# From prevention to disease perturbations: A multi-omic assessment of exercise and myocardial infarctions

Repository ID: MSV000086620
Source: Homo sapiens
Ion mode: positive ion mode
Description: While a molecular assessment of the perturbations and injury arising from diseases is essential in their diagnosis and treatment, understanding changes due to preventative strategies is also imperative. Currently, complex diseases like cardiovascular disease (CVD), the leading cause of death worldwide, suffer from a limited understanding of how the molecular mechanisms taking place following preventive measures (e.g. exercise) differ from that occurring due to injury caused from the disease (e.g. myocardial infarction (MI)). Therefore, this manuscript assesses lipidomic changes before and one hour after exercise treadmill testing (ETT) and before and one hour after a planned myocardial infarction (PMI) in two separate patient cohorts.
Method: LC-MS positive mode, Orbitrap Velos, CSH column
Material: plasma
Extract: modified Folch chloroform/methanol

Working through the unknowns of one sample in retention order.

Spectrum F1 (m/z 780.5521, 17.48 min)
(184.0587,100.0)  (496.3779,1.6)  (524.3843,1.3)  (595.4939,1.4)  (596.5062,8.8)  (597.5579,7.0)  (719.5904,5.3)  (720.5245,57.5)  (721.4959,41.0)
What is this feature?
Tentative composition C44H79NO8P+. A better scan would help confirm this.

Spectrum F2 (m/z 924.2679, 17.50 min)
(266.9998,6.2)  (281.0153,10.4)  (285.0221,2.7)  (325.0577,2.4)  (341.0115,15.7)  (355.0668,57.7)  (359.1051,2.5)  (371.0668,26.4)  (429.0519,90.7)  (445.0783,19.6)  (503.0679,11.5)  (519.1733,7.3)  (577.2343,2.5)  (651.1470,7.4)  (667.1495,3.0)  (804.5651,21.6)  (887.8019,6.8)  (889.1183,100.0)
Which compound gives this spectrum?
Likely siloxane background ion. A better scan would help confirm this. (p = 0.93)

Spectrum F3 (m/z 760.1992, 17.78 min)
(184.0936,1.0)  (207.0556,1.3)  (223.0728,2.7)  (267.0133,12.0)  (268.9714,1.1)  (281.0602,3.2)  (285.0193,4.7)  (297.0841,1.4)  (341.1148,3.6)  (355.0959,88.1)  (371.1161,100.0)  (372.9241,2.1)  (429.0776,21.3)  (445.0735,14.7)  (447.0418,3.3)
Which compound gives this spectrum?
Likely siloxane background ion. A better scan would help confirm this. (p = 0.93)

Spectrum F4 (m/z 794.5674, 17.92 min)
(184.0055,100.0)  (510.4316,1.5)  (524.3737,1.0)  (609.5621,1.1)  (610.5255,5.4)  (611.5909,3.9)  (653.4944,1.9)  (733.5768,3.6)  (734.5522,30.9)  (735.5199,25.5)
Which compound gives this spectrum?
Tentative composition C45H81NO8P+. A better scan would help confirm this.

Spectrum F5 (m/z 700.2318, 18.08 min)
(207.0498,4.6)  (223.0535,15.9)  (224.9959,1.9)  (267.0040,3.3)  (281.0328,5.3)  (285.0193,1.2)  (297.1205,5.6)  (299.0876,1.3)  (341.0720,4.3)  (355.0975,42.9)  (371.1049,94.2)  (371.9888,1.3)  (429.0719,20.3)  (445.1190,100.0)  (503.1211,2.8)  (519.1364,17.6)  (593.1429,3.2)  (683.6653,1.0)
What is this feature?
Likely siloxane background ion. A better scan would help confirm this. (p = 0.93)

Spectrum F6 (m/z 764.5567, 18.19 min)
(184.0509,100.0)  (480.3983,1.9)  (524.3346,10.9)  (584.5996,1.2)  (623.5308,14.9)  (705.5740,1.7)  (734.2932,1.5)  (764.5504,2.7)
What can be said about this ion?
Tentative composition C44H79NO7P+. (p = 0.54).
Assigned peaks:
- 764.5504 precursor
- 184.0509 C12H8O2+•

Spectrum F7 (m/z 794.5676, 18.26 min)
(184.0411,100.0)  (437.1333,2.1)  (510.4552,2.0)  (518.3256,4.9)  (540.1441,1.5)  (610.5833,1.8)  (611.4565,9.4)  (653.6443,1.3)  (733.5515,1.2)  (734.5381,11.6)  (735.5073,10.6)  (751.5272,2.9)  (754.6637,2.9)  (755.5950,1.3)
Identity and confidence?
Tentative composition C45H81NO8P+. A better scan would help confirm this.

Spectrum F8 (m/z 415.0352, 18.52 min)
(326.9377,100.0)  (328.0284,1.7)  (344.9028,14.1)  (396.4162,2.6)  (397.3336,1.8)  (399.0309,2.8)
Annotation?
Likely inorganic or metal-containing ion. (p = 0.65)
